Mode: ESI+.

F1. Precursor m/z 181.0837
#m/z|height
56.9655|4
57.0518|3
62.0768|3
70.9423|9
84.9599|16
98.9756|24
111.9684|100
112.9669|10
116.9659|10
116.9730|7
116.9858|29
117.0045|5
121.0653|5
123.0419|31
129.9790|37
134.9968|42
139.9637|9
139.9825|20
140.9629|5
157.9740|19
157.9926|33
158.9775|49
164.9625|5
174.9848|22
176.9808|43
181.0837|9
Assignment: Best ion formula, uncertain: C8H14NaO3+. The call may need more than this one scan. Some main peaks are unassigned, so the spectrum may be mixed. Observed at 55 s.

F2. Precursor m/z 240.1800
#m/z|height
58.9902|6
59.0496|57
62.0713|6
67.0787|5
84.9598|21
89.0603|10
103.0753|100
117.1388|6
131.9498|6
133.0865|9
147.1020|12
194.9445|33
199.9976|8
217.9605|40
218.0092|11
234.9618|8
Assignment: Formula: undetermined. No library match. Observed at 70 s.

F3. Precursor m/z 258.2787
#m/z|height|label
50.0591|5|
56.9137|6|
63.9402|6|
69.0701|14|C5H9+
83.0856|12|C6H11+
85.0346|6|
136.0646|6|
196.7927|6|
207.8762|12|
240.2688|86|C16H34N+ (H2O lost)
258.2794|100|C16H36NO+ (precursor)
Assignment: The ion is C16H36NO+. This scan alone may not settle the call. Observed at 481 s.
Chance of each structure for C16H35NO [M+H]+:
  1-aminohexadecan-2-ol, CCCCCCCCCCCCCCC(O)CN, p=0.16
  16-aminohexadecan-1-ol, NCCCCCCCCCCCCCCCCO, p=0.06
  something else, p=0.78

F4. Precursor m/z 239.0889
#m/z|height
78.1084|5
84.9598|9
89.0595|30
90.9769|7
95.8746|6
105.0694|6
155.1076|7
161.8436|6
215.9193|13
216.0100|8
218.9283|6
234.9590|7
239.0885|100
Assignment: Best ion formula, uncertain: C10H16NaO5+. Another ion of the same compound would help confirm this. Observed at 132 s.

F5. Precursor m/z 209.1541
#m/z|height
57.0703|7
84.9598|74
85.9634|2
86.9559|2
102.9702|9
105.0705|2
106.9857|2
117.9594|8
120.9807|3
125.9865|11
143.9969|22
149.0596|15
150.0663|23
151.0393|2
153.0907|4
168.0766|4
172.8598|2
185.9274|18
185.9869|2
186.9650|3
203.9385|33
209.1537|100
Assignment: Best ion formula, uncertain: C13H21O2+. The call may need more than this one scan. Some main peaks are unassigned, so the spectrum may be mixed. Observed at 532 s.

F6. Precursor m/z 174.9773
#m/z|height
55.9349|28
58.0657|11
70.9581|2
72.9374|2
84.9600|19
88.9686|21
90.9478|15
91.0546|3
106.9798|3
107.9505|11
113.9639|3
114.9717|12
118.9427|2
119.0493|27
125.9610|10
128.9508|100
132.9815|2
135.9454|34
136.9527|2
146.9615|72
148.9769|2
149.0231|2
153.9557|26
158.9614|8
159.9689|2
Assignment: Likely inorganic or metal-containing ion. Observed at 700 s.

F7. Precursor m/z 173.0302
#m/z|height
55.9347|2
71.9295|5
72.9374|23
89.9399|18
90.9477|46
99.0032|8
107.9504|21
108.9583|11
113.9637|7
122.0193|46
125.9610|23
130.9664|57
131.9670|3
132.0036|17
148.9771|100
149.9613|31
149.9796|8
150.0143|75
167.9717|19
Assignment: Likely inorganic or metal-containing ion. Observed at 768 s.

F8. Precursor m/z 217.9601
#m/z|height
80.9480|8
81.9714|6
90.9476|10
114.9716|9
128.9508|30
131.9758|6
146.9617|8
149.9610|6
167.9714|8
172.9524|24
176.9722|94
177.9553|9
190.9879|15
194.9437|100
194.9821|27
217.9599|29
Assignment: Likely inorganic or metal-containing ion. Observed at 89 s.

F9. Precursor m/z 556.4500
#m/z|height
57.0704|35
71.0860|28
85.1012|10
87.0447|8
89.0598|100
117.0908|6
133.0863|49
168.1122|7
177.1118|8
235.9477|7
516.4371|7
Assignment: Formula: undetermined. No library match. Observed at 800 s.

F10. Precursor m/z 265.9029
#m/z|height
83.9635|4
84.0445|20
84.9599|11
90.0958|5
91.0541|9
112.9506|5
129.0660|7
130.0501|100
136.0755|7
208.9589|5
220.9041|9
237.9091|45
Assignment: Likely inorganic or metal-containing ion. Observed at 65 s.

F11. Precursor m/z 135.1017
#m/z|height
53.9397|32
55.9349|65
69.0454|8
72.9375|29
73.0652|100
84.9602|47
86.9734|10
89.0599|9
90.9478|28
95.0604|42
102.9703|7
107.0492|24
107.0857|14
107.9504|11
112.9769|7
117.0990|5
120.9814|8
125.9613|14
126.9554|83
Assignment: Formula: undetermined. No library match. Observed at 50 s.

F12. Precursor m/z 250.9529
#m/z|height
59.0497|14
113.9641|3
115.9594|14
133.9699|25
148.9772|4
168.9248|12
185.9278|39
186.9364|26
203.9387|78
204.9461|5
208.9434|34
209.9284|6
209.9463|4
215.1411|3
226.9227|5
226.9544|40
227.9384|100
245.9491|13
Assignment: Likely inorganic or metal-containing ion. Observed at 52 s.

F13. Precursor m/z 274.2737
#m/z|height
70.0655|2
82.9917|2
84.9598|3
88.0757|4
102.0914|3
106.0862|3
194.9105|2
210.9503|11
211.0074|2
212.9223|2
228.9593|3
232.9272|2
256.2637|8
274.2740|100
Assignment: The ion is C16H36NO2+. Observed at 701 s.

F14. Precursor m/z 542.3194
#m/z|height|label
55.9235|3|
63.0493|3|
76.9755|3|
86.0966|17|C5H12N+
104.1070|100|C5H14NO+
146.9821|21|C2H5NaO4P+
199.1691|5|C12H23O2+
483.2468|32|C23H41NaO7P+ (C3H9N lost)
Assignment: C26H50NNaO7P+; most likely C26H50NO7P as [M+Na]+. No structure assigned. Class: Glycerophospholipids. Observed at 631 s.

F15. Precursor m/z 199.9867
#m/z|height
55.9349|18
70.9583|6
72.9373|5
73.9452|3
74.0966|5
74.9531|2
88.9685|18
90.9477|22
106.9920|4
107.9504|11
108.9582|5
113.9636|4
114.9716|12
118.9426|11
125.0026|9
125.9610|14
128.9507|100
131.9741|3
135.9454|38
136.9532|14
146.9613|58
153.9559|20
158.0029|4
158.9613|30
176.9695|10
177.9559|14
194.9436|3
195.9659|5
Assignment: Likely inorganic or metal-containing ion. Observed at 153 s.

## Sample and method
Instrument: Q-Exactive plus
Material: NIST standard mixture
Method: MS1 resolution 17K, TOP8
Dose: 0.01 relative concentration
Run type: standard
Project: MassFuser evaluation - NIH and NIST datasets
